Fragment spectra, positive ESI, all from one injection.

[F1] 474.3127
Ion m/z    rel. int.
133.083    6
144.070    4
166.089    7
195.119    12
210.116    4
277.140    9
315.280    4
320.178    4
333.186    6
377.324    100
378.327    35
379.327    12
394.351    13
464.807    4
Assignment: Tentative composition C21H48NO8S+. A better scan would help confirm this. Estimated probability 0.73. Eluted at 6.8 min.
Structure candidates for C21H44O8S [M+NH4]+, most likely first: 0.32 CCCCCCCCCCCCCOCCOCCOCCOCCOS(=O)(=O)O; 0.68 other
Peak assignments: 166.089 = C6H16NO2S+; 377.324 = C21H45O5+ (loss of H3NO3S)

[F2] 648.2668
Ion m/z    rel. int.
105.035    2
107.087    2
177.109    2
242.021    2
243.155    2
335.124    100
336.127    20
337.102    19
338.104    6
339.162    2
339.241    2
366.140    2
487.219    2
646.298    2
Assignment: Tentative composition C38H40NaO8+. The selected precursor is its M+1 isotope peak. Estimated probability 0.72. Eluted at 6.2 min.

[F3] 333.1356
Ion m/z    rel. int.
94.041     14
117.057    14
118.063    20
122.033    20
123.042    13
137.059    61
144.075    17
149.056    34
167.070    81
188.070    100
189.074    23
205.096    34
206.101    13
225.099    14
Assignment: Tentative composition C18H21O6+. A better scan would help confirm this. Eluted at 2.3 min.

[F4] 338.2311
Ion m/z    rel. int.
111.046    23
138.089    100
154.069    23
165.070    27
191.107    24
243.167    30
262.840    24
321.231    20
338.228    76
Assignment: Tentative composition C17H33NNaO4+. This ion alone may not settle the call. Eluted at 5.9 min.

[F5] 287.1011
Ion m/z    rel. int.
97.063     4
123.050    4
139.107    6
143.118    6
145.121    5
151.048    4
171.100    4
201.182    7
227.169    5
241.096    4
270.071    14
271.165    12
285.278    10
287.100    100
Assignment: Ion formula C13H16N2NaO4+; adduct and structure open. This ion alone may not settle the call. Eluted at 2.1 min.

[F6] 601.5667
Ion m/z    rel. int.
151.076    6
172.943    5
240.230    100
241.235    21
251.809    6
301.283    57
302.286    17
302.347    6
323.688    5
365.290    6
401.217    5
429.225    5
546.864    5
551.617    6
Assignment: Tentative composition C34H73N4O4+. Estimated probability 0.87. Eluted at 4.6 min.
Peak assignments: 151.076 = C9H11O2+; 240.230 = C15H30NO+; 301.283 = C17H37N2O2+

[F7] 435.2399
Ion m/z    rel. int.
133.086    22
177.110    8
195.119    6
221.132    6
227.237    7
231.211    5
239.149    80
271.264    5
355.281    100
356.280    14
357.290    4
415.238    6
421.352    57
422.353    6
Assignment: Tentative composition C19H40NaO7S+. A better scan would help confirm this. Estimated probability 0.71. Eluted at 6.8 min.
Structure candidates for C19H40O7S [M+Na]+, most likely first: 0.25 2-[2-(2-tridecoxyethoxy)ethoxy]ethyl hydrogen sulfate, CCCCCCCCCCCCCOCCOCCOCCOS(=O)(=O)O; 0.75 other
Peak assignments: 133.086 = C6H13O3+; 177.110 = C8H17O4+; 195.119 = C12H19S+; 227.237 = C15H31O+; 239.149 = C10H23O6+; 271.264 = C17H35O2+; 355.281 = C19H40NaO4+ (loss of SO3)

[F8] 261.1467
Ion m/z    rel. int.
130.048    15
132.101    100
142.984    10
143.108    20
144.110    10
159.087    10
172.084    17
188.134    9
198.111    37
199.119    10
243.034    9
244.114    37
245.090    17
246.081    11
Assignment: [M+H]+ of C11H20N2O5; a weak lead is gamma-Glutamylleucine, CC(C)CC(NC(=O)CCC(N)C(=O)O)C(=O)O or something close to it. Likely class: Carboxylic acids and derivatives. Estimated probability 0.58. Eluted at 1.6 min.
Structure candidates for C11H20N2O5 [M+H]+, most likely first: 0.22 2-[[(4S)-4-amino-4-carboxybutanoyl]amino]hexanoic acid, CCCCC(NC(=O)CCC(N)C(=O)O)C(=O)O; 0.17 gamma-Glu-Ile, CCC(C)C(NC(=O)CCC(N)C(=O)O)C(=O)O; 0.07 gamma-Glutamylleucine, CC(C)CC(NC(=O)CCC(N)C(=O)O)C(=O)O; 0.54 other
Peak assignments: 130.048 = C5H8NO3+; 132.101 = C6H14NO2+; 198.111 = C10H16NO3+ (loss of CH5NO2); 244.114 = C11H18NO5+ (loss of NH3)

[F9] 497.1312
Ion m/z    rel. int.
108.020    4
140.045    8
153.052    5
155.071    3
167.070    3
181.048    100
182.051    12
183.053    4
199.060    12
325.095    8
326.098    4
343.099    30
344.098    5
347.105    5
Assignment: Ion C22H25O13+, likely [M+H]+ of C22H24O13; structure open. Likely class: Tannins. Estimated probability 0.93. Eluted at 2.9 min.
Structure candidates for C22H24O13 [M+H]+, most likely first: 0.24 COc1cc(C(=O)OCC2OC(Oc3ccc(O)c(C(=O)O)c3)C(O)C(O)C2O)cc(OC)c1O; 0.76 other
Peak assignments: 181.048 = C9H9O4+; 199.060 = C9H11O5+; 343.099 = C15H19O9+

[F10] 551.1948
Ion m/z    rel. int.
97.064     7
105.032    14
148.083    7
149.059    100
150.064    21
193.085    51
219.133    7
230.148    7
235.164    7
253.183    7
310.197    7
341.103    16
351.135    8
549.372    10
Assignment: Ion C30H31O10+, likely [M+H]+ of C30H30O10; structure open. Likely class: Benzene and substituted derivatives. A better scan would help confirm this. Estimated probability 0.88. Eluted at 6.0 min.
Structure candidates for C30H30O10 [M+H]+, most likely first: 0.18 O=C(OCCOCCOC(=O)c1ccccc1C(=O)OCCOCCOC(=O)c1ccccc1)c1ccccc1 (in silico); 0.82 other
Peak assignments: 97.064 = C6H9O+; 105.032 = C7H5O+; 149.059 = C9H9O2+; 193.085 = C11H13O3+; 341.103 = C19H17O6+; 351.135 = C25H19O2+

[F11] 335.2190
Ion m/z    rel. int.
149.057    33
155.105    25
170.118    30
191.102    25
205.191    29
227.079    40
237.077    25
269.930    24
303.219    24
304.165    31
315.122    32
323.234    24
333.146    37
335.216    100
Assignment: Tentative composition C20H31O4+. A better scan would help confirm this. Much of the strong signal is not assigned to this ion. Eluted at 5.3 min.

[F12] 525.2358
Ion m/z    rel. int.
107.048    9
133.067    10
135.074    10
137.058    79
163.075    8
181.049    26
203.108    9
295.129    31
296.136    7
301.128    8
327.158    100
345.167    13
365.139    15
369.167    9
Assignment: Tentative composition C26H37O11+. Estimated probability 0.56. Eluted at 2.9 min.
Structure candidates for C26H36O11 [M+H]+, most likely first: 0.38 Secoisolariciresinol monoglucoside, COc1cc(CC(CO)C(COC2OC(CO)C(O)C(O)C2O)Cc2ccc(O)c(OC)c2)ccc1O; 0.05 COc1cc(CC(CO)C(CO)Cc2ccc(OC3OC(CO)C(O)C(O)C3O)c(OC)c2)ccc1O; 0.57 other
Peak assignments: 107.048 = C7H7O+; 137.058 = C8H9O2+; 163.075 = C10H11O2+; 181.049 = C9H9O4+; 203.108 = C13H15O2+; 301.128 = C14H21O7+; 327.158 = C20H23O4+; 345.167 = C20H25O5+; 365.139 = C15H25O10+

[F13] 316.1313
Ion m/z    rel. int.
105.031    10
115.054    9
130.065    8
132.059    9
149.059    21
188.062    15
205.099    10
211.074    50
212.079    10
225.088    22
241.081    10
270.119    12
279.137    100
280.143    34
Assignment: Reads as metal adduct ion. Estimated probability 0.56. Eluted at 2.7 min.

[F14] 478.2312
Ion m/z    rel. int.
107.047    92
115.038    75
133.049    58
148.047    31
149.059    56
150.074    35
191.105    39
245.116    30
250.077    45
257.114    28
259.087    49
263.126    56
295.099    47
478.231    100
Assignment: Tentative composition C21H36NO11+. Estimated probability 0.81. Eluted at 2.5 min.
Peak assignments: 107.047 = C7H7O+; 115.038 = C5H7O3+; 133.049 = C5H9O4+; 149.059 = C9H9O2+; 150.074 = C5H12NO4+; 191.105 = C12H15O2+; 245.116 = C15H17O3+; 257.114 = C16H17O3+; 295.099 = C11H19O9+; 478.231 = C21H36NO11+ precursor

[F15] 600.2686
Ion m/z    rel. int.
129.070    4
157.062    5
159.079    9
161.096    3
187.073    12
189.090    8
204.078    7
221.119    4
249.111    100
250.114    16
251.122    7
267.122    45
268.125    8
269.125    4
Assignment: [M+NH4]+ of C28H38O13; a weak lead is Lyoniresinol 9'-glucoside, COc1cc(C2c3c(cc(OC)c(O)c3OC)CC(CO)C2COC2OC(CO)C(O)C(O)C2O)cc(OC)c1O or something close to it. Likely class: Lignan glycosides. Estimated probability 0.55. Eluted at 2.7 min.
Structure candidates for C28H38O13 [M+NH4]+, most likely first: 0.55 Lyoniresinol 9'-glucoside, COc1cc(C2c3c(cc(OC)c(O)c3OC)CC(CO)C2COC2OC(CO)C(O)C(O)C2O)cc(OC)c1O; 0.17 Lyoniresinol 9-glucoside, COc1cc(C2c3c(cc(OC)c(O)c3OC)CC(COC3OC(CO)C(O)C(O)C3O)C2CO)cc(OC)c1O; 0.28 other
Peak assignments: 159.079 = C11H11O+; 187.073 = C12H11O2+; 189.090 = C12H13O2+; 249.111 = C14H17O4+; 267.122 = C14H19O5+

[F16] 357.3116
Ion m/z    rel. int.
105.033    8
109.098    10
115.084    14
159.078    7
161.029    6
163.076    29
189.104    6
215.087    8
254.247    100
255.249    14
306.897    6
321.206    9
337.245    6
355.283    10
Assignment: [M+H]+ of C20H40N2O3; a weak lead is carboxymethyl-dimethyl-[3-(tridecanoylamino)propyl]azanium, CCCCCCCCCCCCC(=O)NCCC[N+](C)(C)CC(=O)[O-] or something close to it. A better scan would help confirm this. Estimated probability 0.62. Eluted at 4.9 min.
Structure candidates for C20H40N2O3 [M+H]+, most likely first: 0.62 carboxymethyl-dimethyl-[3-(tridecanoylamino)propyl]azanium, CCCCCCCCCCCCC(=O)NCCC[N+](C)(C)CC(=O)[O-]; 0.38 other
Peak assignments: 105.033 = C7H5O+; 159.078 = C11H11O+; 163.076 = C10H11O2+; 254.247 = C16H32NO+

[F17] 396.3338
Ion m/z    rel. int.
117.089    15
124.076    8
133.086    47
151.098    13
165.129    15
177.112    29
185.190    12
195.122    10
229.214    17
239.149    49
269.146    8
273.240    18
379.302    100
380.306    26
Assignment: Ion C20H46NO6+, likely [M+NH4]+ of C20H42O6; structure open. A better scan would help confirm this. Estimated probability 0.86. Eluted at 5.9 min.
Structure candidates for C20H42O6 [M+NH4]+, most likely first: 0.28 2-[2-[2-[2-(2-decoxyethoxy)ethoxy]ethoxy]ethoxy]ethanol, CCCCCCCCCCOCCOCCOCCOCCOCCO; 0.09 CC(C)CCCCCCCOCCOCCOCCOCCOCCO; 0.04 CCCCCCC(C)CCOCCOCCOCCOCCOCCO; 0.04 CCCCC(C)CCCCOCCOCCOCCOCCOCCO; 0.04 CCCCCCCC(C)COCCOCCOCCOCCOCCO; 0.51 other
Peak assignments: 117.089 = C6H13O2+; 133.086 = C6H13O3+; 177.112 = C8H17O4+; 185.190 = C12H25O+; 195.122 = C8H19O5+; 239.149 = C10H23O6+; 379.302 = C20H43O6+ (loss of NH3)

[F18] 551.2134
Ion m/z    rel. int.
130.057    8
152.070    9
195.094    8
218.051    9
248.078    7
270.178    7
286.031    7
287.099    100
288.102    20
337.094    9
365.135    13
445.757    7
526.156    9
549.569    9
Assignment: [2M+Na]+ of C13H16N2O4, probably Phenylacetylglutamine, NC(=O)CCC(NC(=O)Cc1ccccc1)C(=O)O. Likely class: Carboxylic acids and derivatives. This ion alone may not settle the call. Estimated probability 0.86. Eluted at 2.1 min.
Peak assignments: 152.070 = C8H10NO2+; 218.051 = C8H9N3NaO3+; 337.094 = C17H13N4O4+

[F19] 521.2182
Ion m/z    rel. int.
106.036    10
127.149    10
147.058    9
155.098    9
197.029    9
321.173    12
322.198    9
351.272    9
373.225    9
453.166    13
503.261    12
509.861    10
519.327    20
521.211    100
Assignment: Tentative composition C28H34NaO8+. This ion alone may not settle the call. Eluted at 6.8 min.

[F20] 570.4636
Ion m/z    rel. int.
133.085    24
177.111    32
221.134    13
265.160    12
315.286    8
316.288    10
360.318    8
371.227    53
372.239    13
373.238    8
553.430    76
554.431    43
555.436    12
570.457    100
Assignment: Tentative composition C29H64NO9+. Estimated probability 0.62. Eluted at 6.9 min.
Structure candidates for C29H60O9 [M+NH4]+, most likely first: 0.28 CCCCCCCCCCCCCOCCOCCOCCOCCOCCOCCOCCOCCO; 0.04 CC(C)CCCCCCCCCCOCCOCCOCCOCCOCCOCCOCCOCCO; 0.68 other
Peak assignments: 133.085 = C6H13O3+; 177.111 = C8H17O4+; 371.227 = C16H35O9+; 553.430 = C29H61O9+ (loss of NH3); 570.457 = C29H64NO9+ precursor

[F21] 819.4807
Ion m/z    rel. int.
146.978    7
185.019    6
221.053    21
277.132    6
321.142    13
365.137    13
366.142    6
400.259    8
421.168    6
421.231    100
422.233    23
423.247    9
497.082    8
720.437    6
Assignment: [2M+Na]+ of C18H39O7P; a weak lead is Tri(butoxyethyl)phosphate, CCCCOCCOP(=O)(OCCOCCCC)OCCOCCCC or something close to it. This ion alone may not settle the call. Estimated probability 0.51. Eluted at 6.1 min.

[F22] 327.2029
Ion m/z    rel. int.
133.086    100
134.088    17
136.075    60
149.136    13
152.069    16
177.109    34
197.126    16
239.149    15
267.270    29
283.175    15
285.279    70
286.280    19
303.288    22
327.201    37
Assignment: [M+H]+ of C14H30O8; best candidate, uncertain: heptaethylene glycol, OCCOCCOCCOCCOCCOCCOCCO. Much of the strong signal is not assigned to this ion. Eluted at 2.3 min.

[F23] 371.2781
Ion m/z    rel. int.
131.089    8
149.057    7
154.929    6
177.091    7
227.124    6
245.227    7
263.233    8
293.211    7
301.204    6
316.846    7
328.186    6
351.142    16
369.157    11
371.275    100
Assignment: Tentative composition C19H40NaO5+. This ion alone may not settle the call. Eluted at 6.3 min.

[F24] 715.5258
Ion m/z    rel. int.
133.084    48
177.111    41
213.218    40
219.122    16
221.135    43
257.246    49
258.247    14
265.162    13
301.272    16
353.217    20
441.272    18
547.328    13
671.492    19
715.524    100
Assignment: Tentative composition C36H75O13+. A better scan would help confirm this. Estimated probability 0.71. Eluted at 6.6 min.
Structure candidates for C36H74O13 [M+H]+, most likely first: 0.24 CCCCCCCCCCCCOCCOCCOCCOCCOCCOCCOCCOCCOCCOCCOCCOCCO; 0.03 CCCCCCCCCCCCC(O)COCCOCCOCCOCCOCCOCCOCCOCCOCCOCCOCCO; 0.73 other
Peak assignments: 133.084 = C6H13O3+; 177.111 = C8H17O4+; 213.218 = C14H29O+; 219.122 = C10H19O5+; 221.135 = C10H21O5+; 257.246 = C16H33O2+; 265.162 = C12H25O6+; 301.272 = C18H37O3+; 353.217 = C16H33O8+; 547.328 = C24H51O13+; 671.492 = C34H71O12+ (loss of C2H4O); 715.524 = C36H75O13+ precursor

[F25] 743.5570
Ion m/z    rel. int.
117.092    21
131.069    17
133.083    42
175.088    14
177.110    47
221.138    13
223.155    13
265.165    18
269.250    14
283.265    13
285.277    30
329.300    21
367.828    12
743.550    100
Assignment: Tentative composition C38H79O13+. This ion alone may not settle the call. Estimated probability 0.54. Eluted at 7.2 min.
Peak assignments: 117.092 = C6H13O2+; 131.069 = C6H11O3+; 133.083 = C6H13O3+; 177.110 = C8H17O4+; 221.138 = C10H21O5+; 223.155 = C10H23O5+; 265.165 = C12H25O6+; 285.277 = C18H37O2+; 329.300 = C20H41O3+; 743.550 = C38H79O13+ precursor

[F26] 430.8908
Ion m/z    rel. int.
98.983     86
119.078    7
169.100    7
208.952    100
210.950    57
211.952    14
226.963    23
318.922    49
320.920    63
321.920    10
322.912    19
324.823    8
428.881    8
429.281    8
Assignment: Reads as inorganic or metal-containing ion. Estimated probability 0.80. Eluted at 5.6 min.

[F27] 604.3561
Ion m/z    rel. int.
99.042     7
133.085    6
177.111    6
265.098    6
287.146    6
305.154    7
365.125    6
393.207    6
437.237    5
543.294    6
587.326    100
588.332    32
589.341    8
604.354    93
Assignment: Tentative composition C26H54NO14+. A better scan would help confirm this. Estimated probability 0.72. Eluted at 2.8 min.
Peak assignments: 99.042 = C5H7O2+; 133.085 = C6H13O3+; 177.111 = C8H17O4+; 265.098 = C21H13+; 287.146 = C14H23O6+; 305.154 = C21H21O2+; 365.125 = C11H25O13+; 543.294 = C24H47O13+ (loss of C2H7NO); 587.326 = C26H51O14+ (loss of NH3); 604.354 = C26H54NO14+ precursor

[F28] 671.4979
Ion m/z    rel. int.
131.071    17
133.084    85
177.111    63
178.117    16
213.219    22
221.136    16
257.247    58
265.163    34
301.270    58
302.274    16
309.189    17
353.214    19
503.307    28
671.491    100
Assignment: Tentative composition C34H71O12+. This ion alone may not settle the call. Estimated probability 0.81. Eluted at 6.6 min.
Peak assignments: 131.071 = C6H11O3+; 133.084 = C6H13O3+; 177.111 = C8H17O4+; 213.219 = C14H29O+; 221.136 = C10H21O5+; 257.247 = C16H33O2+; 265.163 = C12H25O6+; 301.270 = C18H37O3+; 309.189 = C14H29O7+; 353.214 = C16H33O8+; 503.307 = C22H47O12+; 671.491 = C34H71O12+ precursor

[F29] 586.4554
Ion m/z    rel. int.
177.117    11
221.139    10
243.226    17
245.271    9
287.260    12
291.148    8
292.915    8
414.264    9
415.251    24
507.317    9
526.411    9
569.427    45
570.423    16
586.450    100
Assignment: Ion formula C29H64NO10+; adduct and structure open. Likely class: Organooxygen compounds. A better scan would help confirm this. Estimated probability 0.92. Eluted at 6.3 min.
Peak assignments: 221.139 = C10H21O5+; 414.264 = C18H40NO9+; 415.251 = C18H39O10+; 569.427 = C29H61O10+ (loss of NH3); 570.423 = C28H60NO10+ (loss of CH4); 586.450 = C29H64NO10+ precursor

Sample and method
Species: Homo sapiens
Mass spectrometer: maXis
Preparation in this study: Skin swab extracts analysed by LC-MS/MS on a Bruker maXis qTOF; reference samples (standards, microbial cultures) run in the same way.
Material: skin swab
Dataset: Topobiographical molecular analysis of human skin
